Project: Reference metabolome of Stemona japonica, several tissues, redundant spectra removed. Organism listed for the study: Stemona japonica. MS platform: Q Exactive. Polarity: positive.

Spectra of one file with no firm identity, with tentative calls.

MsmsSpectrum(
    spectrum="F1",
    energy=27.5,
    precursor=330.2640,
    data=[(55.0551, 13, "C4H7+"), (57.0708, 12, "C4H9+"), (67.0551, 26, "C5H7+"), (69.0707, 18, "C5H9+"), (71.0864, 12, "C5H11+"), (74.0607, 11), (79.0549, 16, "C6H7+"), (81.0342, 13, "C5H5O+"), (81.0705, 22, "C6H9+"), (88.0763, 8), (91.0548, 10, "C7H7+"), (93.0705, 26, "C7H9+"), (95.0498, 10, "C6H7O+"), (95.0861, 20, "C7H11+"), (97.1019, 6, "C7H13+"), (98.9847, 100), (99.0811, 6, "C6H11O+"), (105.0702, 9, "C8H9+"), (107.0859, 9, "C8H11+"), (109.1017, 10, "C8H13+"), (119.0859, 7, "C9H11+"), (121.1016, 15, "C9H13+"), (137.0962, 9, "C9H13O+"), (151.1121, 8, "C10H15O+"), (176.9894, 7), (277.2163, 65, "C18H29O2+ (loss of 2 H2O + NH3)"), (278.2200, 7), (295.2267, 78, "C18H31O3+ (loss of H2O + NH3)")]
)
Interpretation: C18H36NO4+; most likely C18H32O4 as [M+NH4]+. No structure assigned.

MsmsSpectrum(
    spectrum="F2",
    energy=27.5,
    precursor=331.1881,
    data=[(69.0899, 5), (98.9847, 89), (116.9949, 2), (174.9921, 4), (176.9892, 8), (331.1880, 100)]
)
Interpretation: Ion formula probably C18H28NaO4+.

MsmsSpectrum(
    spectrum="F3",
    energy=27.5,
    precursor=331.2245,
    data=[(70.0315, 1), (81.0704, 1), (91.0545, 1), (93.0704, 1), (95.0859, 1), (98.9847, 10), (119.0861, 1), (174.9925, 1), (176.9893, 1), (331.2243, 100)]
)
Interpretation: Fragments with one fitting formula: 119.0861 C9H11+, 95.0859 C7H11+, 93.0704 C7H9+, 91.0545 C7H7+, 81.0704 C6H9+. Formula candidates: C19H32NaO3+ 0.34.

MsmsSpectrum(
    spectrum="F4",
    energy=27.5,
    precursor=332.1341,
    data=[(57.0343, 5, "C3H5O+"), (61.0293, 11, "C2H5O2+"), (69.0342, 16, "C4H5O+"), (71.0499, 4), (73.0290, 4), (81.0340, 5, "C5H5O+"), (85.0291, 100, "C4H5O2+"), (86.0968, 2), (91.0395, 6, "C3H7O3+"), (97.0289, 25, "C5H5O2+"), (98.9846, 16), (99.0446, 5, "C5H7O2+"), (107.0496, 28, "C7H7O+"), (108.0813, 4), (109.0289, 7, "C6H5O2+"), (127.0392, 25, "C6H7O3+"), (135.0439, 3), (145.0496, 45, "C6H9O4+"), (152.0703, 4), (153.0547, 18, "C8H9O3+"), (163.0602, 8, "C6H11O5+"), (170.0814, 8, "C8H12NO3+"), (173.0604, 2), (180.0864, 13, "C6H14NO5+"), (181.0498, 20, "C9H9O4+"), (219.0653, 7, "C12H11O4+"), (297.0964, 2), (332.1356, 8, "C14H22NO8+ precursor")]
)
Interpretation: [M+NH4]+ of C14H18O8; a weak lead is O=C(O)Cc1ccc(OC2OC(CO)C(O)C(O)C2O)cc1 or something close to it. Class: Organooxygen compounds.
Structure candidates for C14H18O8 [M+NH4]+, most likely first: O=C(O)Cc1ccc(OC2OC(CO)C(O)C(O)C2O)cc1 (0.25); O=C(Cc1ccc(O)cc1)OC1OC(CO)C(O)C(O)C1O (in silico) (0.05); 2-Hydroxyphenylacetic acid O-b-glucoside, O=C(O)Cc1ccccc1OC1OC(CO)C(O)C(O)C1O (0.04); Mandelic acid O-Glucopyranoside, O=C(O)C(OC1OC(CO)C(O)C(O)C1O)c1ccccc1 (0.04); not listed (0.62)

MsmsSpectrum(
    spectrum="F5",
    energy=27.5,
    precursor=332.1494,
    data=[(98.9847, 4), (121.0889, 1), (133.0893, 2), (134.0967, 1, "C9H12N+"), (146.0965, 1, "C10H12N+"), (148.1122, 5, "C10H14N+"), (149.1198, 1), (160.1123, 3, "C11H14N+"), (161.1200, 9, "C11H15N+•"), (176.1070, 2, "C11H14NO+"), (189.1149, 20, "C12H15NO+•"), (190.1206, 1), (202.1234, 1, "C13H16NO+"), (205.1096, 4, "C12H15NO2+•"), (214.1230, 1, "C14H16NO+"), (215.1301, 2, "C14H17NO+•"), (216.1379, 1, "C14H18NO+"), (217.1101, 1), (228.1382, 3, "C15H18NO+"), (234.1126, 15, "C13H16NO3+ (loss of C5H6O2)"), (235.1172, 1), (242.1178, 2, "C15H16NO2+ (loss of C3H6O3)"), (243.1256, 1), (256.1335, 3, "C16H18NO2+ (loss of C2H4O3)"), (272.1284, 5, "C16H18NO3+ (loss of C2H4O2)"), (288.1596, 1, "C17H22NO3+ (loss of CO2)"), (299.1152, 1), (332.1494, 100, "C18H22NO5+ precursor")]
)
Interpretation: [M+H]+ of C18H21NO5; a weak lead is COC1=C(C)C(=O)OC12C(=O)C(C)=C1CCCC(=O)N3CCCC132 or something close to it.
Structure candidates for C18H21NO5 [M+H]+, most likely first: COC1=C(C)C(=O)OC12C(=O)C(C)=C1CCCCN3C(=O)CCC132 (0.30); COC1=C(C)C(=O)OC12C(=O)C(C)=C1CCCC(=O)N3CCCC132 (0.28); not listed (0.42)

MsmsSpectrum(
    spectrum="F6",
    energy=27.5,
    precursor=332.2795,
    data=[(55.0551, 2), (57.0707, 7, "C4H9+"), (60.0453, 100, "C2H6NO+"), (67.0551, 3), (69.0707, 4, "C5H9+"), (70.0658, 4), (71.0862, 4, "C5H11+"), (72.0451, 24, "C3H6NO+"), (79.0550, 2), (81.0705, 5, "C6H9+"), (85.1019, 2), (87.0447, 15, "C4H7O2+"), (88.0763, 5, "C4H10NO+"), (90.0557, 2), (95.0862, 7, "C7H11+"), (98.9846, 12), (102.0919, 3), (109.1018, 3), (270.2792, 8, "C17H36NO+ (loss of CH2O3)"), (279.2318, 17, "C18H31O2+ (loss of 2 H2O + NH3)"), (287.1178, 2), (296.2582, 12, "C18H34NO2+ (loss of 2 H2O)"), (314.2688, 30, "C18H36NO3+ (loss of H2O)"), (315.2725, 2), (332.2796, 4, "C18H38NO4+ precursor")]
)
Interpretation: C18H38NO4+; most likely C18H37NO4 as [M+H]+. No structure assigned.
Structure candidates for C18H37NO4 [M+H]+, most likely first: OCC(O)CCCCCCCCCCC1CCC(O)C(CO)N1 (0.14); not listed (0.86)

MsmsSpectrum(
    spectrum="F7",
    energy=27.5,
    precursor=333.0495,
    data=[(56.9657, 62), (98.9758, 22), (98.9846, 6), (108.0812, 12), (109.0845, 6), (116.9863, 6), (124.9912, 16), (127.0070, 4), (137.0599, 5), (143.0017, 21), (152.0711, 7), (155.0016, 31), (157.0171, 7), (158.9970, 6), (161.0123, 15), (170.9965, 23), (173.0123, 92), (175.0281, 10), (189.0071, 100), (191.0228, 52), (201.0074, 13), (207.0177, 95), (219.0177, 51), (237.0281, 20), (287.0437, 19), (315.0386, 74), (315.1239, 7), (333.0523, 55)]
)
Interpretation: Losses from the precursor: H2O to 315.0386, CH2O2 to 287.0437, C5H8O4 to 201.0074, C6H10O5 to 170.9965. Fragments with one fitting formula: 152.0711 C8H10NO2+, 108.0812 C7H10N+.

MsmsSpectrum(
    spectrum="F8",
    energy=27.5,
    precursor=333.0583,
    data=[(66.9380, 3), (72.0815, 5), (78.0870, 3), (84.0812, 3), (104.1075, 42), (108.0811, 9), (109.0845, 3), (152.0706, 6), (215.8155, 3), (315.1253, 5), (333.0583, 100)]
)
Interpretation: Fragments with one fitting formula: 152.0706 C8H10NO2+, 108.0811 C7H10N+, 104.1075 C5H14NO+, 84.0812 C5H10N+. Often a marker: 104.1075 (choline); isomers are possible.
